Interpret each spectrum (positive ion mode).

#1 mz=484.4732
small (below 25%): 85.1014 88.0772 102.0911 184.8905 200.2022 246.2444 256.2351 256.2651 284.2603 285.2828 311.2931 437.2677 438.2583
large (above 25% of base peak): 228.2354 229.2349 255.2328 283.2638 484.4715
Composition C30H62NO3+; not identified further. A better scan would help confirm this. Observed at 399 s.

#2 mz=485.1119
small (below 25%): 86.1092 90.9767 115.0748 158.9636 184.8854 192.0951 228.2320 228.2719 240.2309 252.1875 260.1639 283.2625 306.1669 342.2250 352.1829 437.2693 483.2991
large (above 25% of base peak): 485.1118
Best ion formula, uncertain: C23H21F3N2NaO3S+. Another ion of the same compound would help confirm this. Observed at 408 s.

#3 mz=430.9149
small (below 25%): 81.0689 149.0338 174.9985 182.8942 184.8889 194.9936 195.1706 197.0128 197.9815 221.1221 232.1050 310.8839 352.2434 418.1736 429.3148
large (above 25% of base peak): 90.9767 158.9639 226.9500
Reads as salt cluster ion (C6H6O12Na7+). Confidence 0.84. Observed at 408 s.

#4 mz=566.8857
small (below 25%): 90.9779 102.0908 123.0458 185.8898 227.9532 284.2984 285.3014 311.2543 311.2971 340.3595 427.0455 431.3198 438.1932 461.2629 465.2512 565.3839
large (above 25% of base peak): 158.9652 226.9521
Reads as inorganic or metal-containing ion. A better scan would help confirm this. Confidence 0.76. Observed at 409 s.

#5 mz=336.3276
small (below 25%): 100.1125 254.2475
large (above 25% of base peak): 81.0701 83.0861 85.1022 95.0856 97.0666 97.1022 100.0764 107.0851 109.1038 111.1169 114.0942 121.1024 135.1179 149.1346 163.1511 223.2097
Composition C22H42NO+; not identified further. A better scan would help confirm this. Confidence 0.94. Observed at 405 s.
Fragment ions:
135.1179: C10H15+
121.1024: C9H13+
111.1169: C8H15+
100.1125: C6H14N+
100.0764: C5H10NO+
97.1022: C7H13+
95.0856: C7H11+
85.1022: C6H13+
83.0861: C6H11+
81.0701: C6H9+

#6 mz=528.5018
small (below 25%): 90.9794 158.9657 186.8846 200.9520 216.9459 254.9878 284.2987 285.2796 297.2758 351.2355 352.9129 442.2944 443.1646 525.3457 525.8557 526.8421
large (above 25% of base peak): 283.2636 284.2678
Best ion formula, uncertain: C32H66NO4+. A better scan would help confirm this. Much of the strong signal is not assigned to this ion. Observed at 410 s.

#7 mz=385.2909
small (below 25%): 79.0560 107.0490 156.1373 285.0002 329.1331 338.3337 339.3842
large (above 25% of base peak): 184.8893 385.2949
Reads as siloxane background ion. A better scan would help confirm this. Confidence 0.74. Observed at 400 s.

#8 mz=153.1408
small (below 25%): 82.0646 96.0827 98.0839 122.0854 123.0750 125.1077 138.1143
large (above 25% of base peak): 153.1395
Composition C9H17N2+; not identified further. Observed at 407 s.

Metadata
Acquired on: maXis
Extract: methanol
Strain: Acidaminococcus sp. D21
Medium: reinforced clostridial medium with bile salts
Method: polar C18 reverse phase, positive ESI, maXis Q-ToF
Run type: medium control
Time: 72 h anaerobic incubation
Data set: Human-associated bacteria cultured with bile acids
